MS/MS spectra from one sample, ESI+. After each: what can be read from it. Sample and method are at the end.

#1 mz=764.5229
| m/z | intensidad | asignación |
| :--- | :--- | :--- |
| 184.076 | 1000 |  |
| 581.459 | 107 | C38H61O4+ |
| 146.986 | 103 |  |
| 764.533 | 60 |  |
| 226.956 | 50 |  |
| 185.075 | 49 |  |
| 560.499 | 46 |  |
| 705.439 | 45 |  |
| 559.483 | 43 |  |
| 582.445 | 40 |  |
| 706.443 | 37 |  |
| 561.498 | 28 |  |
| 761.528 | 25 |  |
| 624.497 | 23 |  |
| 237.226 | 22 |  |
| 299.052 | 21 |  |
| 125.001 | 20 |  |
-> Tentative composition C43H75NO8P+. RT 9.5 min.

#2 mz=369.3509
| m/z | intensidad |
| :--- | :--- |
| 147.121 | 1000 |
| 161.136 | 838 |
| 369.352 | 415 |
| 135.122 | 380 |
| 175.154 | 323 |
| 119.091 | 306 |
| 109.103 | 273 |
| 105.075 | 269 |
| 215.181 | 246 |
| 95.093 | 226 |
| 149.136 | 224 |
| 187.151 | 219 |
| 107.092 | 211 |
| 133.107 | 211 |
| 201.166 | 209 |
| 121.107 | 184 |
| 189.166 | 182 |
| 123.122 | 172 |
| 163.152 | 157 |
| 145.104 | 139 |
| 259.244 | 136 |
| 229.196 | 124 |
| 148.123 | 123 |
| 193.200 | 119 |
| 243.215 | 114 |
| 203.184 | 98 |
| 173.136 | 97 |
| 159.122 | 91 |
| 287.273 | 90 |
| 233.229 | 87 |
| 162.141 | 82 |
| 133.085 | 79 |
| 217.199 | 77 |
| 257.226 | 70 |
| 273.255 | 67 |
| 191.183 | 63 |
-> Ion formula C27H45+; adduct and structure open. This scan alone may not settle the call. Much of the strong signal is not assigned to this ion. RT 9.2 min.

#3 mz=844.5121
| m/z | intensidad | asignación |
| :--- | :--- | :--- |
| 776.516 | 1000 |  |
| 717.444 | 738 |  |
| 184.076 | 731 |  |
| 841.156 | 669 |  |
| 842.169 | 664 |  |
| 146.984 | 634 |  |
| 593.445 | 633 |  |
| 777.520 | 449 |  |
| 594.451 | 290 |  |
| 571.462 | 274 |  |
| 718.447 | 191 |  |
| 572.477 | 158 |  |
| 659.515 | 148 |  |
| 663.493 | 119 |  |
| 717.357 | 109 |  |
| 842.589 | 101 |  |
| 841.015 | 100 |  |
| 777.394 | 95 |  |
| 778.529 | 93 |  |
| 841.619 | 92 |  |
| 841.579 | 88 |  |
| 490.277 | 81 |  |
| 729.400 | 80 |  |
| 842.546 | 79 |  |
| 783.486 | 77 |  |
| 164.990 | 76 |  |
| 593.341 | 69 |  |
| 571.388 | 69 |  |
| 146.948 | 63 |  |
| 786.461 | 61 |  |
| 661.476 | 60 |  |
| 788.494 | 57 |  |
| 783.530 | 55 |  |
| 844.516 | 55 | C44H81KNNaO8P+ precursor |
| 533.273 | 55 |  |
| 779.549 | 55 | C43H81NaO8P+ (loss of CKN) |
-> Tentative composition C44H81KNNaO8P+. Another ion of the same compound would help confirm this. (p = 0.55). RT 9.3 min.

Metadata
Source given for the study: animalia
Instrument: maXis
Preparation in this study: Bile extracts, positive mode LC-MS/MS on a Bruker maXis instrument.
This injection: method: positive mode LC-MS/MS, maXis; material: bile
Study: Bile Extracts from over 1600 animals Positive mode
Keywords: Bile Acids, Animals, Bile Salts
MassIVE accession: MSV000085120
